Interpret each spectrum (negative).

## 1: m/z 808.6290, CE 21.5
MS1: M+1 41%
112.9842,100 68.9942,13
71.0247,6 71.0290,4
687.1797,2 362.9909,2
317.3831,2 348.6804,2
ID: Best ion formula, uncertain: C45H87NNaO9-. This ion alone may not settle the call. It comes off at 21.4 min.

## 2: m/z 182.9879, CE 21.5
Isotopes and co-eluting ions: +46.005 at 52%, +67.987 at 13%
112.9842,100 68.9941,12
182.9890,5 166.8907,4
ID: Reads as inorganic or metal-containing ion. This scan alone may not settle the call. Confidence 0.78. It comes off at 21.4 min.

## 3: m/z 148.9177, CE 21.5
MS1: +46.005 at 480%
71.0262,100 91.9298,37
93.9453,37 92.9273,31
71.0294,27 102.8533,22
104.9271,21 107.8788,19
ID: Reads as inorganic or metal-containing ion. Confidence 0.80. It comes off at 21.4 min.

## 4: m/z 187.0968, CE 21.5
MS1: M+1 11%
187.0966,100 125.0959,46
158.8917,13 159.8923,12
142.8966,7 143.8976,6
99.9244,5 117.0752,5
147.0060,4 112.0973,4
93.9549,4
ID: Reads as inorganic or metal-containing ion. This scan alone may not settle the call. Confidence 0.78. It comes off at 21.4 min.

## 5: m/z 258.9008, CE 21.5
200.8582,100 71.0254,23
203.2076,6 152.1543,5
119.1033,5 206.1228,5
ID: Reads as inorganic or metal-containing ion. This scan alone may not settle the call. Confidence 0.78. It comes off at 21.4 min.

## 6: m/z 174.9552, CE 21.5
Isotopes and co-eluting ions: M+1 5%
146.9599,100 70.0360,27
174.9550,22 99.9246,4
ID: Reads as inorganic or metal-containing ion. This scan alone may not settle the call. Confidence 0.78. It comes off at 21.5 min.

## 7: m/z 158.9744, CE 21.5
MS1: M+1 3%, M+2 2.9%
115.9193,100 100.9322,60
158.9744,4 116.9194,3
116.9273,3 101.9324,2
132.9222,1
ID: Reads as inorganic or metal-containing ion. Confidence 0.80. It comes off at 21.5 min.

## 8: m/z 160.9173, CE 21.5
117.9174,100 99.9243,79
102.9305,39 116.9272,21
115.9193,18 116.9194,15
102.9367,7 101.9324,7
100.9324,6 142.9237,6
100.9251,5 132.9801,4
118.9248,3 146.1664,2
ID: Reads as inorganic or metal-containing ion. Confidence 0.80. The spectrum may be mixed. It comes off at 21.5 min.

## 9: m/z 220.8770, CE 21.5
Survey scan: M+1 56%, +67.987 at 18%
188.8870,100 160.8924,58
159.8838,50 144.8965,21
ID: Reads as inorganic or metal-containing ion. Confidence 0.80. It comes off at 21.5 min.

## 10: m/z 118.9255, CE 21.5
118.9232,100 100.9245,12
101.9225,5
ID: Reads as inorganic or metal-containing ion. This scan alone may not settle the call. Confidence 0.78. The spectrum may be mixed. It comes off at 21.5 min.

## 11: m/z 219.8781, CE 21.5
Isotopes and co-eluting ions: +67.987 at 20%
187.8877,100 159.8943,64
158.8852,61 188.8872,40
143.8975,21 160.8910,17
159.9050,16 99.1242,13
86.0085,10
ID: Reads as inorganic or metal-containing ion. Confidence 0.80. It comes off at 21.5 min.

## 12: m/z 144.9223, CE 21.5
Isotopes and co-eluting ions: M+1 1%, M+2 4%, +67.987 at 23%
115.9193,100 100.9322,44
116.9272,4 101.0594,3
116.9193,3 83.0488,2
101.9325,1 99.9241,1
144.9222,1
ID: Reads as inorganic or metal-containing ion. Confidence 0.80. It comes off at 21.5 min.

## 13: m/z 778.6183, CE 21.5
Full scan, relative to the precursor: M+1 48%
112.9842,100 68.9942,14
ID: Best ion formula, uncertain: C44H85NNaO8-. This ion alone may not settle the call. It comes off at 21.5 min.

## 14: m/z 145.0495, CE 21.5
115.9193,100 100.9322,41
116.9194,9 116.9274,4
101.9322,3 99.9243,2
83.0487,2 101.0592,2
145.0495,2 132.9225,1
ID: Reads as inorganic or metal-containing ion. Confidence 0.80. The spectrum may be mixed. It comes off at 21.5 min.

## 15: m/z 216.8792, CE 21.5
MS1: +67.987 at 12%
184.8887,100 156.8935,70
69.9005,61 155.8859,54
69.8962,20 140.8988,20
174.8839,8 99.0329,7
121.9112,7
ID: Reads as inorganic or metal-containing ion. Confidence 0.80. It comes off at 21.5 min.

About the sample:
Organism: Solanum lycopersicum
Mass spectrometer: Thermo Q Exactive Plus Orbitrap
Material: roots
Extract: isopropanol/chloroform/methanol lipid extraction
Strain: Moneymaker
Treatment: control (no waterlogging)
Method: C30 reversed phase, negative mode
Project: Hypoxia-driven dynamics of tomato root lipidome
